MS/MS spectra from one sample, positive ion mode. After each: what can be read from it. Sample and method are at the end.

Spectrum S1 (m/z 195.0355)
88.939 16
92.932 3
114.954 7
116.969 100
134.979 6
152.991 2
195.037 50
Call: Reads as inorganic or metal-containing ion. Confidence 0.80. RT = 452 s

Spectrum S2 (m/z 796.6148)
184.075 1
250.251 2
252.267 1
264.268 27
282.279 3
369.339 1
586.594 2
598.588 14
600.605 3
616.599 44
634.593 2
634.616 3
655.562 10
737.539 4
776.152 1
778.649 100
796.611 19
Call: Tentative composition C44H88NNaO7P+. Another ion of the same compound would help confirm this. RT = 459 s

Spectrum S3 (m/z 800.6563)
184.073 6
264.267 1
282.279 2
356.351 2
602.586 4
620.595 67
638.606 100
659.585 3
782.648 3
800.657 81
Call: Likely the lipid HexCer 40:1;O3 (C46H89NO9, [M+H]+). Confidence 0.88. RT = 461 s.
Peak assignments: 800.657 = C46H90NO9+ (precursor); 638.606 = C40H80NO4+; 620.595 = C40H78NO3+

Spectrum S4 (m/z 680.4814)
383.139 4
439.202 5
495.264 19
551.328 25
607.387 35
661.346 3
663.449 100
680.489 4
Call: Likely Tris(2,4-di-tert-butylphenyl)phosphate, CC(C)(C)c1ccc(OP(=O)(Oc2ccc(C(C)(C)C)cc2C(C)(C)C)Oc2ccc(C(C)(C)C)cc2C(C)(C)C)c(C(C)(C)C)c1 or a close isomer (C42H63O4P, [M+NH4]+). Confidence 0.75. RT = 463 s.
Possible structures for C42H63O4P [M+NH4]+ (probability): Tris(2,4-di-tert-butylphenyl)phosphate, CC(C)(C)c1ccc(OP(=O)(Oc2ccc(C(C)(C)C)cc2C(C)(C)C)Oc2ccc(C(C)(C)C)cc2C(C)(C)C)c(C(C)(C)C)c1 0.36; not listed 0.64
Peak assignments: 680.489 = C42H67NO4P+ (precursor); 663.449 = C42H64O4P+ (loss of NH3); 607.387 = C38H56O4P+ (loss of C4H11N); 551.328 = C34H48O4P+; 495.264 = C30H40O4P+; 439.202 = C26H32O4P+

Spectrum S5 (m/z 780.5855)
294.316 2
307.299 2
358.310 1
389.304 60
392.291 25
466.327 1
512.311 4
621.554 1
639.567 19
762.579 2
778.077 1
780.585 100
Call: A weak lead: PE O-40:5, C45H82NO7P, [M+H]+. Confidence 0.52. RT = 463 s.
Peak assignments: 780.585 = C45H83NO7P+ (precursor); 512.311 = C27H47NO6P+; 392.291 = C20H43NO4P+; 389.304 = C25H41O3+

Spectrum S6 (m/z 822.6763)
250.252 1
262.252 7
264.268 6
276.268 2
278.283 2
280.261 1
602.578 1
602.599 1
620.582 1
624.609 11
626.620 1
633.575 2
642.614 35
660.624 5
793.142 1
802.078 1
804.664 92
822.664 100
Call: The ion is C49H92NO8+. RT = 471 s

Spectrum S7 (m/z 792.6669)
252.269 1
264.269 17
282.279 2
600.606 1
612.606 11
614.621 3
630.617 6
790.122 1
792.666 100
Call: A weak lead: HexCer 42:2;O2, C48H91NO8, [M+H-H2O]+. Confidence 0.60. RT = 479 s.
Peak assignments: 792.666 = C48H90NO7+ (precursor); 630.617 = C42H80NO2+; 614.621 = C42H80NO+; 600.606 = C41H78NO+; 282.279 = C18H36NO+; 264.269 = C18H34N+; 252.269 = C17H34N+

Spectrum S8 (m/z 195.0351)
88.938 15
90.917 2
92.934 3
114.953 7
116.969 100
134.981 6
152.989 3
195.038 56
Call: Reads as inorganic or metal-containing ion. Confidence 0.80. RT = 483 s

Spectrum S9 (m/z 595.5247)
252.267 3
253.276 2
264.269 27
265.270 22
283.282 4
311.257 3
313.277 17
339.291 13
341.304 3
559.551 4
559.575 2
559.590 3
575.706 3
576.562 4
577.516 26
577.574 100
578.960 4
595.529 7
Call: Tentative composition C37H71O5+. Some main peaks are unassigned, so the spectrum may be mixed. RT = 483 s

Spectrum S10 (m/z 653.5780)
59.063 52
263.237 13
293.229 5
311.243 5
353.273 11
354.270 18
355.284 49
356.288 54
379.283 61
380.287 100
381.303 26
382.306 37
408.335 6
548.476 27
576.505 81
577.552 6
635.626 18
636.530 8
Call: The ion is C39H77N2O5+. Another ion of the same compound would help confirm this. RT = 484 s

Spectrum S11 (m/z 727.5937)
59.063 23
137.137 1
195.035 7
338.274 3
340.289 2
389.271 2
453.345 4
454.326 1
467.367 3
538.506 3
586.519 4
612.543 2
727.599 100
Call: Tentative composition C45H79N2O5+. Another ion of the same compound would help confirm this. RT = 484 s

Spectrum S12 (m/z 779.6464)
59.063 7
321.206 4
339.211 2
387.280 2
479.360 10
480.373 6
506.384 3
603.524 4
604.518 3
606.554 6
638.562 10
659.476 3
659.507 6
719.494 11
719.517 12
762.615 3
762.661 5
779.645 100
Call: Tentative composition C46H87N2O7+. Another ion of the same compound would help confirm this. Confidence 0.86. RT = 487 s.
Peak assignments: 779.645 = C46H87N2O7+ (precursor); 506.384 = C30H52NO5+; 480.373 = C28H50NO5+; 387.280 = C27H35N2+; 321.206 = C19H29O4+

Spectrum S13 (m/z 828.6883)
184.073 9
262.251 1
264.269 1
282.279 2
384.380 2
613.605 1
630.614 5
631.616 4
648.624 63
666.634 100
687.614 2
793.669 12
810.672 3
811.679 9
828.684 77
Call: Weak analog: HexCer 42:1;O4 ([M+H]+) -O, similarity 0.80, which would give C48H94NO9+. RT = 487 s

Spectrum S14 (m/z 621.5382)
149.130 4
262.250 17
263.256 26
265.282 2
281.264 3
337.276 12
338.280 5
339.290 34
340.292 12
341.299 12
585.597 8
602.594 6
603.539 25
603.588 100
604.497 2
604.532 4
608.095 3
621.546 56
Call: Tentative composition C39H73O5+. Another ion of the same compound would help confirm this. Some main peaks are unassigned, so the spectrum may be mixed. RT = 488 s

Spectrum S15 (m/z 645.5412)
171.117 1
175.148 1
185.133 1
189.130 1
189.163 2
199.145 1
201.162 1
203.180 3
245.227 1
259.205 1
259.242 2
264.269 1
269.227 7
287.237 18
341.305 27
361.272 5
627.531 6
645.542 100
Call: Tentative composition C41H73O5+. RT = 488 s.
Peak assignments: 645.542 = C41H73O5+ (precursor); 627.531 = C41H71O4+ (loss of H2O); 361.272 = C23H37O3+; 341.305 = C21H41O3+; 287.237 = C20H31O+; 269.227 = C20H29+; 259.242 = C19H31+; 203.180 = C15H23+; 189.163 = C14H21+

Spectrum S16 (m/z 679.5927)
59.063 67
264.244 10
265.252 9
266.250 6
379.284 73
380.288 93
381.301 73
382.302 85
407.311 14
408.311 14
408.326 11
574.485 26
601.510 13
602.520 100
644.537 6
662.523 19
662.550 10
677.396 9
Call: Tentative composition C41H79N2O5+. Another ion of the same compound would help confirm this. RT = 489 s

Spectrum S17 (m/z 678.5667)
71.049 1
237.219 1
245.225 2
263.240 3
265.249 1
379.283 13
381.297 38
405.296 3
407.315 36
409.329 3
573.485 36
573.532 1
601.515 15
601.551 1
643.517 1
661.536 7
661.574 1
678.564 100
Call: The ion is C41H76NO6+. Likely class: Glycerolipids. Confidence 0.99. RT = 494 s.
Peak assignments: 678.564 = C41H76NO6+ (precursor); 661.536 = C41H73O6+ (loss of NH3); 573.485 = C37H65O4+; 409.329 = C25H45O4+; 407.315 = C25H43O4+; 379.283 = C23H39O4+; 245.225 = C18H29+

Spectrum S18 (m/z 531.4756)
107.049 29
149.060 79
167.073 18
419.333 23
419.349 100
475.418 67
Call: Likely Irganox 1076, CCCCCCCCCCCCCCCCCCOC(=O)CCc1cc(C(C)(C)C)c(O)c(C(C)(C)C)c1 or a close isomer (C35H62O3, [M+H]+). Confidence 0.76. RT = 496 s.
Possible structures for C35H62O3 [M+H]+ (probability): Irganox 1076, CCCCCCCCCCCCCCCCCCOC(=O)CCc1cc(C(C)(C)C)c(O)c(C(C)(C)C)c1 0.76; not listed 0.24
Peak assignments: 475.418 = C31H55O3+ (loss of C4H8); 419.349 = C27H47O3+; 149.060 = C9H9O2+; 107.049 = C7H7O+

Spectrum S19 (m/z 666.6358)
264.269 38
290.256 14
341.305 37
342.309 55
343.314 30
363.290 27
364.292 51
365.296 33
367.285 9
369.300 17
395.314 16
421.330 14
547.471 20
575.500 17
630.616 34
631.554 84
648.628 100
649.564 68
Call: The ion is C42H84NO4+. This scan alone may not settle the call. RT = 499 s

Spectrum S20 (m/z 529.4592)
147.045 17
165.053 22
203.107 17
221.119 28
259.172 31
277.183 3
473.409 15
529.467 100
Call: Tentatively CCCCCCCCCCCCCCCCCCOC(=O)C=Cc1cc(C(C)(C)C)c(O)c(C(C)(C)C)c1 or a related isomer (C35H60O3, [M+H]+). Confidence 0.69. RT = 508 s.
Possible structures for C35H60O3 [M+H]+ (probability): CCCCCCCCCCCCCCCCCCOC(=O)C=Cc1cc(C(C)(C)C)c(O)c(C(C)(C)C)c1 0.69; not listed 0.31
Peak assignments: 529.467 = C35H61O3+ (precursor); 259.172 = C17H23O2+; 221.119 = C13H17O3+; 203.107 = C13H15O2+; 147.045 = C9H7O2+

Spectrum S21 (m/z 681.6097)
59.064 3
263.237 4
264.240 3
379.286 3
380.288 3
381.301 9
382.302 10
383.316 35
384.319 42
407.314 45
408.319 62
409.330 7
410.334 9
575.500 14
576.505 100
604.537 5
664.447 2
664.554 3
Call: Tentative composition C41H81N2O5+. Another ion of the same compound would help confirm this. Some main peaks are unassigned, so the spectrum may be mixed. RT = 515 s

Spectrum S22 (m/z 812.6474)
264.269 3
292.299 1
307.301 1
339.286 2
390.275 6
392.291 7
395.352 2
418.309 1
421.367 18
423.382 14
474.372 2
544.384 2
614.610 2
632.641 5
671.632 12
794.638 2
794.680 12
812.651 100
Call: Likely formula C47H90NO7P ([M+H]+, ion C47H91NO7P+). Confidence 0.90. RT = 520 s.
Peak assignments: 812.651 = C47H91NO7P+ (precursor); 794.638 = C47H89NO6P+ (loss of H2O); 671.632 = C45H83O3+; 614.610 = C38H80NO4+; 474.372 = C26H53NO4P+; 423.382 = C27H51O3+; 421.367 = C27H49O3+; 395.352 = C25H47O3+; 392.291 = C20H43NO4P+; 390.275 = C20H41NO4P+; 307.301 = C21H39O+; 292.299 = C20H38N+; 264.269 = C18H34N+

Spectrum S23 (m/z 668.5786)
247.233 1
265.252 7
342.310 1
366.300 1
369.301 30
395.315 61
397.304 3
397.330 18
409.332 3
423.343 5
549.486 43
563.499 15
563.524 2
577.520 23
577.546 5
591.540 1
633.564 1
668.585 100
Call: Tentative composition C40H78NO6+. RT = 521 s.
Peak assignments: 668.585 = C40H78NO6+ (precursor); 577.520 = C37H69O4+ (loss of C3H9NO2); 549.486 = C35H65O4+; 409.332 = C25H45O4+; 397.330 = C24H45O4+; 395.315 = C24H43O4+; 369.301 = C22H41O4+; 265.252 = C18H33O+

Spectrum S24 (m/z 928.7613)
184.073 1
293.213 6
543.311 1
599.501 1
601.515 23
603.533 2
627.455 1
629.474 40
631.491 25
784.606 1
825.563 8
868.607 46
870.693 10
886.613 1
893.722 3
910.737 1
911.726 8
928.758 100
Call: The ion is C57H102NO8+. Confidence 0.94. RT = 533 s.
Peak assignments: 928.758 = C57H102NO8+ (precursor); 893.722 = C57H97O7+ (loss of H2O + NH3); 631.491 = C39H67O6+; 629.474 = C39H65O6+; 601.515 = C39H69O4+; 293.213 = C18H29O3+

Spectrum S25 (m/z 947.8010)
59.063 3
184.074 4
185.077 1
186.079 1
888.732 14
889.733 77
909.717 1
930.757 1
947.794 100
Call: Tentative composition C57H107N2O8+. Another ion of the same compound would help confirm this. Confidence 0.78. RT = 533 s.
Peak assignments: 947.794 = C57H107N2O8+ (precursor); 888.732 = C54H98NO8+ (loss of C3H9N)

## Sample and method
Sample origin: Mus musculus
Genotype: db/db diabetic
Material: Sciatic Nerve
Health: diabetic
Method: positive ion mode
Dataset: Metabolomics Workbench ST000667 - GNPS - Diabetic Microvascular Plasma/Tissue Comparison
Keywords: Metabolomics Workbench, ST000667, MS analysis
